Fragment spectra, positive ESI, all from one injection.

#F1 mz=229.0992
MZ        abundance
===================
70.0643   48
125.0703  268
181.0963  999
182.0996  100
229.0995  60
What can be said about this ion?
Mass differences fit CH4S to 181.0963. Tentatively cyclo(methionylpropyl), CSCCC1NC(=O)C2CCCN2C1=O or a related isomer (C10H16N2O2S, [M+H]+). RT 3.1 min.
Candidates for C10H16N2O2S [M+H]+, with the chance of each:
cyclo(methionylpropyl), CSCCC1NC(=O)C2CCCN2C1=O 60%
other 40%

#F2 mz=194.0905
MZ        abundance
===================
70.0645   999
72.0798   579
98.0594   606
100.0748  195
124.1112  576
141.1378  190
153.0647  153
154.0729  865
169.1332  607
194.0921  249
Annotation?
By mass alone: 72.0798 C4H10N+, 70.0645 C4H8N+. Formula: undetermined. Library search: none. RT 1.5 min.

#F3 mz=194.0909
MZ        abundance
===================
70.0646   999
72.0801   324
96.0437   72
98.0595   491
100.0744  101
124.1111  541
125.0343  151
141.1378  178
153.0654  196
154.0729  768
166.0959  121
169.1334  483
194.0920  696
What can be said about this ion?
Mass differences fit CO to 166.0959. By mass alone: 166.0959 C8H12N3O+, 72.0801 C4H10N+, 70.0646 C4H8N+. Formula: undetermined. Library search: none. RT 1.1 min.

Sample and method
Organism or sample type: Burkholderia
Mass spectrometer: impact
Strain: Burkholderia multivorans ATCC 17616
Extract: ethyl acetate
Time: 48 h
Medium: LB
Data set: Burkholderia trimethoprim LB
Accession: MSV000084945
